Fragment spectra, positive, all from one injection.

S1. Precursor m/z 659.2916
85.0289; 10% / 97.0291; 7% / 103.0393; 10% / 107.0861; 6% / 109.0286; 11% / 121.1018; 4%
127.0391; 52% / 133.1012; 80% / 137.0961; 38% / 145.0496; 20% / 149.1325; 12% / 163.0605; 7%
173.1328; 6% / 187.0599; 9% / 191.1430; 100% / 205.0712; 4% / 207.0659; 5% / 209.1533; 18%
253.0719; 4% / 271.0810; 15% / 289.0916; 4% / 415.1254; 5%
C31H47O15+; most likely C31H46O15 as [M+H]+. No structure assigned. Observed at 287 s.
Fragment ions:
  85.0289: C4H5O2+
  97.0291: C5H5O2+
  103.0393: C4H7O3+
  107.0861: C8H11+
  109.0286: C6H5O2+
  121.1018: C9H13+
  133.1012: C10H13+
  137.0961: C9H13O+
  145.0496: C6H9O4+
  149.1325: C11H17+
  163.0605: C6H11O5+
  173.1328: C13H17+
  187.0599: C8H11O5+
  191.1430: C13H19O+
  205.0712: C8H13O6+
  207.0659: C11H11O4+
  209.1533: C13H21O2+
  271.0810: C12H15O7+
  289.0916: C12H17O8+
  415.1254: C18H23O11+

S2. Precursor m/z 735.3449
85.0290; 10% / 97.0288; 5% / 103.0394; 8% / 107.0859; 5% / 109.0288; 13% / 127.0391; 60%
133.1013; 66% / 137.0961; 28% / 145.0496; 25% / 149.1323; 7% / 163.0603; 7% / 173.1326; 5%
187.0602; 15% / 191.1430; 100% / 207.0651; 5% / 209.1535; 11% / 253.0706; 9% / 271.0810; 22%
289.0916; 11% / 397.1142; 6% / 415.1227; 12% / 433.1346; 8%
Tentative formulas, best first: C34H55O17+ (100% of fragment height). Top candidate: [M+H]+ of C34H54O17. If C34H55O17+: fragments: 433.1346 C18H25O12+, 415.1227 C18H23O11+, 397.1142 C18H21O10+, 289.0916 C12H17O8+, 271.0810 C12H15O7+, 253.0706 C12H13O6+, 209.1535 C13H21O2+, 207.0651 C11H11O4+, 191.1430 C13H19O+, 187.0602 C8H11O5+, 173.1326 C13H17+, 163.0603 C6H11O5+, 149.1323 C11H17+, 145.0496 C6H9O4+, 137.0961 C9H13O+, 133.1013 C10H13+, 109.0288 C6H5O2+, 107.0859 C8H11+, 103.0394 C4H7O3+, 97.0288 C5H5O2+, 85.0290 C4H5O2+. Observed at 290 s.

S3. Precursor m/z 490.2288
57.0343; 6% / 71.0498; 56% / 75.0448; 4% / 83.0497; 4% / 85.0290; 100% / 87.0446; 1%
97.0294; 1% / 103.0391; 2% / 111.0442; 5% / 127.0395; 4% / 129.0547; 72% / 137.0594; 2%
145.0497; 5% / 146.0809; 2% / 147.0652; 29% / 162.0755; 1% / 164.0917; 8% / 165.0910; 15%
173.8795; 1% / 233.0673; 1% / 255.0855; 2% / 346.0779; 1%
[M+NH4]+ of C22H32O11; a weak lead is Eugenol rutinoside, C=CCc1ccc(OC2OC(COC3OC(C)C(O)C(O)C3O)C(O)C(O)C2O)c(OC)c1 or something close to it. Observed at 290 s.
Candidates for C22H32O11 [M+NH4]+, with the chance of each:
  Eugenol rutinoside, C=CCc1ccc(OC2OC(COC3OC(C)C(O)C(O)C3O)C(O)C(O)C2O)c(OC)c1: 35%
  other: 65%
Fragment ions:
  57.0343: C3H5O+
  71.0498: C4H7O+
  85.0290: C4H5O2+
  111.0442: C6H7O2+
  129.0547: C6H9O3+
  145.0497: C6H9O4+
  147.0652: C6H11O4+
  164.0917: C6H14NO4+
  165.0910: C10H13O2+

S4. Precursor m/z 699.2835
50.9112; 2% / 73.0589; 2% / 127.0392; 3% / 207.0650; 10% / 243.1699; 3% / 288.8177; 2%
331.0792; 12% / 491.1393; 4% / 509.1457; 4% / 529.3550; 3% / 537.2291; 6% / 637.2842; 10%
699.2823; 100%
C31H48NaO16+; most likely C31H48O16 as [M+Na]+. No structure assigned. Another ion of the same compound would help confirm this. Observed at 301 s.
Fragment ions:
  207.0650: C11H11O4+
  331.0792: C15H16NaO7+
  537.2291: C25H38NaO11+
  637.2842: C30H46NaO13+
  699.2823: C31H48NaO16+ precursor

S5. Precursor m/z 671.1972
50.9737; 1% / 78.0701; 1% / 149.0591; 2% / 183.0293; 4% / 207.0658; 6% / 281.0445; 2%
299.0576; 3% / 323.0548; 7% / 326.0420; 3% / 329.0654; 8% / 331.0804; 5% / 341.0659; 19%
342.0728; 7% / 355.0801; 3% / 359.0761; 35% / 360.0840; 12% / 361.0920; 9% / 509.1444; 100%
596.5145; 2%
Best ion formula, uncertain: C33H35O15+. A better scan would help confirm this. Observed at 302 s.
Fragment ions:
  183.0293: C8H7O5+
  207.0658: C11H11O4+
  323.0548: C18H11O6+
  329.0654: C17H13O7+
  331.0804: C17H15O7+
  341.0659: C18H13O7+
  359.0761: C18H15O8+
  360.0840: C18H16O8+•
  361.0920: C18H17O8+
  509.1444: C27H25O10+

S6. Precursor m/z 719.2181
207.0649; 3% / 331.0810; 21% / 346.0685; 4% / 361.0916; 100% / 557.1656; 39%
C34H39O17+; most likely C34H38O17 as [M+H]+. No structure assigned. Observed at 303 s.
Fragment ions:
  331.0810: C17H15O7+
  361.0916: C18H17O8+
  557.1656: C28H29O12+

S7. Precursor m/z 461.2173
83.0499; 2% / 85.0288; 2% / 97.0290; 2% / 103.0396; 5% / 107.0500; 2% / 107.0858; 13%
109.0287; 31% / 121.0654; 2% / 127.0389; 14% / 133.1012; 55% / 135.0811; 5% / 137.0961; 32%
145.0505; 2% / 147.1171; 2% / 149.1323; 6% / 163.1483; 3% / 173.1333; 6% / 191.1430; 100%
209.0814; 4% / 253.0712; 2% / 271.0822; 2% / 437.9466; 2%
Best ion formula, uncertain: C25H33O8+. Observed at 304 s.
Fragment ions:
  103.0396: C4H7O3+
  107.0858: C8H11+
  109.0287: C6H5O2+
  133.1012: C10H13+
  135.0811: C9H11O+
  137.0961: C9H13O+
  149.1323: C11H17+
  173.1333: C13H17+
  191.1430: C13H19O+

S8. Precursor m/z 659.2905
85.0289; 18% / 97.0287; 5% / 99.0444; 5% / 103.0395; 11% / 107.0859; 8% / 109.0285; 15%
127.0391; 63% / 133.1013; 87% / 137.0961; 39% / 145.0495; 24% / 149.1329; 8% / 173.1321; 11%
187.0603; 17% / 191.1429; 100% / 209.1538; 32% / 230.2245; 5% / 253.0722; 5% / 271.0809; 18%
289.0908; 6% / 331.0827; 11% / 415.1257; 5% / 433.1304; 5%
C31H47O15+; most likely C31H46O15 as [M+H]+. No structure assigned. Observed at 306 s.
Fragment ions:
  85.0289: C4H5O2+
  97.0287: C5H5O2+
  99.0444: C5H7O2+
  103.0395: C4H7O3+
  107.0859: C8H11+
  109.0285: C6H5O2+
  133.1013: C10H13+
  137.0961: C9H13O+
  145.0495: C6H9O4+
  149.1329: C11H17+
  173.1321: C13H17+
  187.0603: C8H11O5+
  191.1429: C13H19O+
  209.1538: C13H21O2+
  271.0809: C12H15O7+
  331.0827: C17H15O7+

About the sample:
Source: Clusia rosea
Acquired on: Orbitrap Fusion
Study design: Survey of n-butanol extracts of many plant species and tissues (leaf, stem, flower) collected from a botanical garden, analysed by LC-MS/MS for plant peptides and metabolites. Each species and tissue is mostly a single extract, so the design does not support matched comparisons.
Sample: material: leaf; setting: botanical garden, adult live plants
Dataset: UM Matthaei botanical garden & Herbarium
